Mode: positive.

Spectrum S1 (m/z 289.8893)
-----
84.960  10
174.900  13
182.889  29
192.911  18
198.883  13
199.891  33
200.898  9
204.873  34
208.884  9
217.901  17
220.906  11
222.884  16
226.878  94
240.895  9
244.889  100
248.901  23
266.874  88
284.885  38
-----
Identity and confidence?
Reads as inorganic or metal-containing ion. Retention 13.0 min.

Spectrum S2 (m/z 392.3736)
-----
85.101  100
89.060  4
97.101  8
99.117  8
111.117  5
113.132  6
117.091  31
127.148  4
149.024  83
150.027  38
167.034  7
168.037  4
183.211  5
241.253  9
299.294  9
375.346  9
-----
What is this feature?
Likely formula C22H46O4 ([M+NH4]+, ion C22H50NO4+). Class: Organooxygen compounds. Retention 11.7 min.
Peaks:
85.101: C6H13+
97.101: C7H13+
99.117: C7H15+
111.117: C8H15+
113.132: C8H17+
117.091: C6H13O2+
127.148: C9H19+
183.211: C13H27+
Possible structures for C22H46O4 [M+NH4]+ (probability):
CCCCCCCCCCCCCOCC(C)OCC(C)OCC(C)O (in silico): 14%
2-[2-[2-(11-methyldodecoxy)propoxy]propoxy]propan-1-ol, CC(C)CCCCCCCCCCOC(C)COC(C)COC(C)CO: 4%
none of these: 82%

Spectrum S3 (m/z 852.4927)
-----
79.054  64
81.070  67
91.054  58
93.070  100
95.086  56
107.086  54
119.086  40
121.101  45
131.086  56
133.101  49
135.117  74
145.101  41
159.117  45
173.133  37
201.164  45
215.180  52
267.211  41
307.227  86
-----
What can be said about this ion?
Fragments with one fitting formula: 173.133 C13H17+, 159.117 C12H15+, 145.101 C11H13+, 135.117 C10H15+, 133.101 C10H13+, 131.086 C10H11+, 121.101 C9H13+, 119.086 C9H11+, 107.086 C8H11+, 95.086 C7H11+, 93.070 C7H9+, 91.054 C7H7+, 81.070 C6H9+, 79.054 C6H7+. Commonly read as 91.054 (benzyl or tropylium), though other structures fit. No confident formula. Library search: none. Retention 13.0 min.

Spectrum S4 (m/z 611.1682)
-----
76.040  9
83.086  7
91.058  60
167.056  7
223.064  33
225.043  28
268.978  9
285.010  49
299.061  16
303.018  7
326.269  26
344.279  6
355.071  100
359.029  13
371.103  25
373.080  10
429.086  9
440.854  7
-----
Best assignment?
Reads as siloxane background ion. Retention 11.4 min.

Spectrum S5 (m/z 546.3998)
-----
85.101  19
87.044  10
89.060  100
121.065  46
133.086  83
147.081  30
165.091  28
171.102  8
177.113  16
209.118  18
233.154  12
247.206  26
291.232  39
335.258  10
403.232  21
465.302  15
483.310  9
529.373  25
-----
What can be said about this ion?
[M+NH4]+ of C29H52O8; a weak lead is CCCCCCCCCc1ccc(OCCOCCOCCOCCOCCOCCOCCO)cc1 or something close to it. Class: Benzene and substituted derivatives. Retention 10.5 min.
Peaks:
85.101: C6H13+
87.044: C4H7O2+
121.065: C8H9O+
147.081: C10H11O+
165.091: C10H13O2+
171.102: C9H15O3+
209.118: C12H17O3+
233.154: C15H21O2+
247.206: C17H27O+
291.232: C19H31O2+
403.232: C20H35O8+
529.373: C29H53O8+ (loss of NH3)
Possible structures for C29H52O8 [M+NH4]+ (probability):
CCCCCCCCCc1ccc(OCCOCCOCCOCCOCCOCCOCCO)cc1: 22%
CCCCCCC(C)(C)c1ccc(OCCOCCOCCOCCOCCOCCOCCO)cc1: 18%
none of these: 60%

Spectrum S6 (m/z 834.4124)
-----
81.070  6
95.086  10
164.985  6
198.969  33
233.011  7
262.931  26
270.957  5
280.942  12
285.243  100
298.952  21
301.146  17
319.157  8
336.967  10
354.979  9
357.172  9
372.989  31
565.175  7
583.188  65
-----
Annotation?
Fragments with one fitting formula: 95.086 C7H11+, 81.070 C6H9+. No confident formula. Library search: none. Retention 13.0 min.

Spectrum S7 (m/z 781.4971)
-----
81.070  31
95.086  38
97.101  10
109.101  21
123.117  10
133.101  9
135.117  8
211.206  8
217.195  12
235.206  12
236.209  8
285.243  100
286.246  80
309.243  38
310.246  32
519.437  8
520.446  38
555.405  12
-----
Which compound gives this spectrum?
Fragments with one fitting formula: 135.117 C10H15+, 133.101 C10H13+, 123.117 C9H15+, 109.101 C8H13+, 97.101 C7H13+, 95.086 C7H11+, 81.070 C6H9+. No confident formula. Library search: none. Retention 13.0 min.

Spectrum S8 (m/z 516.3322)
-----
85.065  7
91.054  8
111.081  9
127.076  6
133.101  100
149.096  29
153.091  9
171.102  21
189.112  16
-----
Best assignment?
Tentative formulas, best first: C30H46NO6+ 0.86. Assuming C30H46NO6+: assigned ions: 189.112 C9H17O4+, 171.102 C9H15O3+, 153.091 C9H13O2+, 149.096 C10H13O+, 133.101 C10H13+, 127.076 C7H11O2+, 111.081 C7H11O+, 91.054 C7H7+, 85.065 C5H9O+. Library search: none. Retention 10.7 min.

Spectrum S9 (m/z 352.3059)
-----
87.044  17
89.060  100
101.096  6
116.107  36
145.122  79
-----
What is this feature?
Best ion formula, uncertain: C18H42NO5+. This spectrum alone may not be enough to confirm it. Retention 10.7 min.
Peaks:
87.044: C4H7O2+
101.096: C6H13O+
145.122: C8H17O2+

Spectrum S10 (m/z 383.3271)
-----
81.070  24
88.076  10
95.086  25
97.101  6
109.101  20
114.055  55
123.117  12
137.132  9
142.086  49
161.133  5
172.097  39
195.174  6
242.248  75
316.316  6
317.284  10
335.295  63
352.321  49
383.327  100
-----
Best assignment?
Best ion formula, uncertain: C22H43N2O3+. Retention 10.8 min.
Peaks:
81.070: C6H9+
88.076: C4H10NO+
95.086: C7H11+
97.101: C7H13+
109.101: C8H13+
114.055: C5H8NO2+
123.117: C9H15+
137.132: C10H17+
142.086: C7H12NO2+
161.133: C12H17+
172.097: C8H14NO3+
195.174: C13H23O+
242.248: C15H32NO+
383.327: C22H43N2O3+ (precursor)

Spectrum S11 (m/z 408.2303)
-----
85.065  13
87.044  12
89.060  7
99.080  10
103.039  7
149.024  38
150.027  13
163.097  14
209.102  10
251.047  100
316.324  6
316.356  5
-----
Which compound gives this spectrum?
Fragments with one fitting formula: 163.097 C7H15O4+, 103.039 C4H7O3+, 99.080 C6H11O+, 89.060 C4H9O2+, 87.044 C4H7O2+, 85.065 C5H9O+. Tentative formulas, best first: C22H35NO4P+ 0.21. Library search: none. Retention 10.8 min.

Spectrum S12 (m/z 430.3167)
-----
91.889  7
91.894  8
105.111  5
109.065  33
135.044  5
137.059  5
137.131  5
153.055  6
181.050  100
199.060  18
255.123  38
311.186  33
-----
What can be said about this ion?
Fragments with one fitting formula: 153.055 C8H9O3+, 109.065 C7H9O+. No confident formula. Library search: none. Retention 10.9 min.

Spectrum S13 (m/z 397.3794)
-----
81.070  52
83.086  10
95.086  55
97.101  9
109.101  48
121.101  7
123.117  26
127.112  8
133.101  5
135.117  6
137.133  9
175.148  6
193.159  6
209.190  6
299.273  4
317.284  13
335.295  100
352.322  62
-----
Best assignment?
Losses from the precursor: C2H7N to 352.322. Fragments with one fitting formula: 137.133 C10H17+, 135.117 C10H15+, 127.112 C8H15O+, 123.117 C9H15+, 121.101 C9H13+, 109.101 C8H13+, 97.101 C7H13+, 95.086 C7H11+, 83.086 C6H11+, 81.070 C6H9+. Tentative formulas, best first: C24H49N2O2+ 0.29. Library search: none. Retention 10.8 min.

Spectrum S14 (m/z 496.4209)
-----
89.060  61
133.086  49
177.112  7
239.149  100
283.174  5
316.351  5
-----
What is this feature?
Best ion formula, uncertain: C26H58NO7+. Retention 10.9 min.
Peaks:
239.149: C10H23O6+
283.174: C12H27O7+
Possible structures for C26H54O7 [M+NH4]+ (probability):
3,6,9,12,15,18-Hexaoxadotriacontan-1-ol, CCCCCCCCCCCCCCOCCOCCOCCOCCOCCOCCO: 14%
CCCCCCCCCCCCC(C)OCCOCCOCCOCCOCCOCCO (in silico): 12%
none of these: 74%

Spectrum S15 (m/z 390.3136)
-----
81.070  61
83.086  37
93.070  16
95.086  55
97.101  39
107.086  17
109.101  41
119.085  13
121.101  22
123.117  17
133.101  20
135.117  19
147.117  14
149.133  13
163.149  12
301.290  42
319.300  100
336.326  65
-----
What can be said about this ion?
Fragments with one fitting formula: 163.149 C12H19+, 149.133 C11H17+, 147.117 C11H15+, 135.117 C10H15+, 133.101 C10H13+, 123.117 C9H15+, 121.101 C9H13+, 119.085 C9H11+, 109.101 C8H13+, 107.086 C8H11+, 97.101 C7H13+, 95.086 C7H11+, 93.070 C7H9+, 83.086 C6H11+, 81.070 C6H9+. No confident formula. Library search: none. Retention 10.9 min.

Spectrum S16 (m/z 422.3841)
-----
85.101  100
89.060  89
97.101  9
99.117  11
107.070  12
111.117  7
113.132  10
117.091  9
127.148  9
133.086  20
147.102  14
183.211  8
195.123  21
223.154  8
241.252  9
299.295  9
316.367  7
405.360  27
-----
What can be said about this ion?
[M+NH4]+ of C23H48O5; a weak lead is 2-[2-[2-(2-pentadecoxyethoxy)ethoxy]ethoxy]ethanol, CCCCCCCCCCCCCCCOCCOCCOCCOCCO or something close to it. Class: Organooxygen compounds. Retention 11.4 min.
Peaks:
85.101: C6H13+
97.101: C7H13+
99.117: C7H15+
107.070: C4H11O3+
111.117: C8H15+
113.132: C8H17+
117.091: C6H13O2+
127.148: C9H19+
147.102: C7H15O3+
183.211: C13H27+
195.123: C8H19O5+
223.154: C10H23O5+
Possible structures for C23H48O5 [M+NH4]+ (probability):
2-[2-[2-(2-pentadecoxyethoxy)ethoxy]ethoxy]ethanol, CCCCCCCCCCCCCCCOCCOCCOCCOCCO: 38%
1-[2-[2-[2-(2-ethoxyethoxy)ethoxy]ethoxy]ethoxy]tridecane, CCCCCCCCCCCCCOCCOCCOCCOCCOCC: 4%
CC(C)CCCC(C)CCCC(C)CCOCCOCCOCCOCCO: 3%
none of these: 55%

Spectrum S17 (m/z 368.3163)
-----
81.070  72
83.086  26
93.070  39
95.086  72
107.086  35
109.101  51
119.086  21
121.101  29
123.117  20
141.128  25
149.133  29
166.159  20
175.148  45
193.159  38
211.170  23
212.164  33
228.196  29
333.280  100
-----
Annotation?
Tentatively the lipid FA 20:1 amide of glycine (C22H41NO3, [M+H]+). Retention 10.6 min.
Peaks:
81.070: C6H9+
83.086: C6H11+
93.070: C7H9+
95.086: C7H11+
107.086: C8H11+
109.101: C8H13+
119.086: C9H11+
121.101: C9H13+
123.117: C9H15+
141.128: C9H17O+
149.133: C11H17+
166.159: C11H20N+
175.148: C13H19+
193.159: C13H21O+
211.170: C13H23O2+
212.164: C12H22NO2+
228.196: C13H26NO2+
333.280: C22H37O2+ (loss of H2O + NH3)

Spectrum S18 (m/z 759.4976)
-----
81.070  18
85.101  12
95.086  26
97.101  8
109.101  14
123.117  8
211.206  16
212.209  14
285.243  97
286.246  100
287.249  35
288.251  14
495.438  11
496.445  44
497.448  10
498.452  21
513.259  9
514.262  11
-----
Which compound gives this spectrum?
Fragments with one fitting formula: 123.117 C9H15+, 109.101 C8H13+, 97.101 C7H13+, 95.086 C7H11+, 85.101 C6H13+, 81.070 C6H9+. No confident formula. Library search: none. Retention 13.0 min.

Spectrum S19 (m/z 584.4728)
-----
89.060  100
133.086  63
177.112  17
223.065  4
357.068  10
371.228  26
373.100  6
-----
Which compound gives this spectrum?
[M+NH4]+ of C30H62O9; a weak lead is CCCCCCCCCCCCCCOCCOCCOCCOCCOCCOCCOCCOCCO or something close to it. Class: Organooxygen compounds. Retention 11.1 min.
Peaks:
89.060: C4H9O2+
133.086: C6H13O3+
177.112: C8H17O4+
371.228: C16H35O9+
Possible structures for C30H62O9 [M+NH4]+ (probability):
CCCCCCCCCCCCCCOCCOCCOCCOCCOCCOCCOCCOCCO: 59%
none of these: 41%

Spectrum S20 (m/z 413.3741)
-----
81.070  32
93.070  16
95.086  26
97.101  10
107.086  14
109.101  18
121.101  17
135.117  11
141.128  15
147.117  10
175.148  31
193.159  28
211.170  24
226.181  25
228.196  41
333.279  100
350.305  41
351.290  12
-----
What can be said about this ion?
Tentative formulas, best first: C24H49N2O3+ 0.65. Top candidate: [M+H]+ of C24H48N2O3. Assuming C24H49N2O3+: fragments: 350.305 C22H40NO2+, 228.196 C13H26NO2+, 226.181 C13H24NO2+, 211.170 C13H23O2+, 193.159 C13H21O+, 175.148 C13H19+, 147.117 C11H15+, 141.128 C9H17O+, 135.117 C10H15+, 121.101 C9H13+, 109.101 C8H13+, 107.086 C8H11+, 97.101 C7H13+, 95.086 C7H11+, 93.070 C7H9+, 81.070 C6H9+. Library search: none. Retention 10.6 min.

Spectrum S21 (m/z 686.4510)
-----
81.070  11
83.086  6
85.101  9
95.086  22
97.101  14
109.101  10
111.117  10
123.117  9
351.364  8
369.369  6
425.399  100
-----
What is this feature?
Fragments with one fitting formula: 123.117 C9H15+, 111.117 C8H15+, 109.101 C8H13+, 97.101 C7H13+, 95.086 C7H11+, 85.101 C6H13+, 83.086 C6H11+, 81.070 C6H9+. No confident formula. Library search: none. Retention 13.0 min.

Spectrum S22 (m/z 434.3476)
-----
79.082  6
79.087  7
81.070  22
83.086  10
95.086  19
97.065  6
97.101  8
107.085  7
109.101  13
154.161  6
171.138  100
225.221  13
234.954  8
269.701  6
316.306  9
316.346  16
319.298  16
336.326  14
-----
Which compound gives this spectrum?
Tentative formulas, best first: C23H48NO6+ 0.65. Top candidate: [M+NH4]+ of C23H44O6. Assuming C23H48NO6+: peaks explained: 336.326 C22H42NO+, 225.221 C15H29O+, 171.138 C10H19O2+, 109.101 C8H13+, 107.085 C8H11+, 97.101 C7H13+, 97.065 C6H9O+, 95.086 C7H11+, 83.086 C6H11+, 81.070 C6H9+. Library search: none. Retention 11.0 min.

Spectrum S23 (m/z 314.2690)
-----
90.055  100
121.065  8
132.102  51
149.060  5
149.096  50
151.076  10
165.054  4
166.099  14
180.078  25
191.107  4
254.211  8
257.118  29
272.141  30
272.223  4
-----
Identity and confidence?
Tentative formulas, best first: C18H36NO3+ 0.62. Top candidate: [M+H]+ of C18H35NO3. Assuming C18H36NO3+: peaks explained: 272.223 C15H30NO3+, 254.211 C15H28NO2+, 151.076 C9H11O2+, 149.096 C10H13O+, 132.102 C6H14NO2+, 121.065 C8H9O+, 90.055 C3H8NO2+. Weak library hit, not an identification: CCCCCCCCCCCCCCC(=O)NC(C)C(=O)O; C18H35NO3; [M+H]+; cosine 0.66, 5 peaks. Retention 10.8 min.

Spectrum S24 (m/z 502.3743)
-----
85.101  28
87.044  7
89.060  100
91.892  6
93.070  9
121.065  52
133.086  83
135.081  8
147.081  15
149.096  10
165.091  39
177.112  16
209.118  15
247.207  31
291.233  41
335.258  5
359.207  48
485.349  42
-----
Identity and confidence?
[M+NH4]+ of C27H48O7; a weak lead is CCCCCCCCCc1ccc(OCCOCCOCCOCCOCCOCCO)cc1 or something close to it. Class: Benzene and substituted derivatives. Retention 10.5 min.
Peaks:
85.101: C6H13+
87.044: C4H7O2+
93.070: C7H9+
121.065: C8H9O+
135.081: C9H11O+
147.081: C10H11O+
149.096: C10H13O+
165.091: C10H13O2+
209.118: C12H17O3+
247.207: C17H27O+
359.207: C18H31O7+
485.349: C27H49O7+ (loss of NH3)
Possible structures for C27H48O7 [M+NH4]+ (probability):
CCCCCCC(C)(C)c1ccc(OCCOCCOCCOCCOCCOCCO)cc1: 21%
CCCCCCCCCc1ccc(OCCOCCOCCOCCOCCOCCO)cc1: 14%
none of these: 65%

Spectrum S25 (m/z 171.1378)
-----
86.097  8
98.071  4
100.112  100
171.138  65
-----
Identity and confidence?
Fragments with one fitting formula: 100.112 C6H14N+. No confident formula. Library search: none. Retention 11.0 min.

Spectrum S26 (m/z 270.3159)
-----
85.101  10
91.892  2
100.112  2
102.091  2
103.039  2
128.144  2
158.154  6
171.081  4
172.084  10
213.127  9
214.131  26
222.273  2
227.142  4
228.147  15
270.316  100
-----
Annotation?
Best ion formula, uncertain: C18H40N+. Retention 10.6 min.

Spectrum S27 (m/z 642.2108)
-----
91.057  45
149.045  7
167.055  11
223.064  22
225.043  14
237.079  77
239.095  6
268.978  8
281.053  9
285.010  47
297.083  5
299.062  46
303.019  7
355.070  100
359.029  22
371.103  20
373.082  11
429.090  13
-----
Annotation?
Reads as siloxane background ion. Retention 12.2 min.

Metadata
Sample origin: Pseudo-nitzschia cuspidata
Mass spectrometer: Q Exactive
Study design: Cultures of the diatom Pseudo-nitzschia cuspidata treated with jasmonic acid were analysed by LC-MS on a Q Exactive, alongside domoic acid and related standards, blanks and QC runs.
Method: Q Exactive
Treatment: jasmonic acid
Project: 220420 PcuspJA EnvMetabOrbi
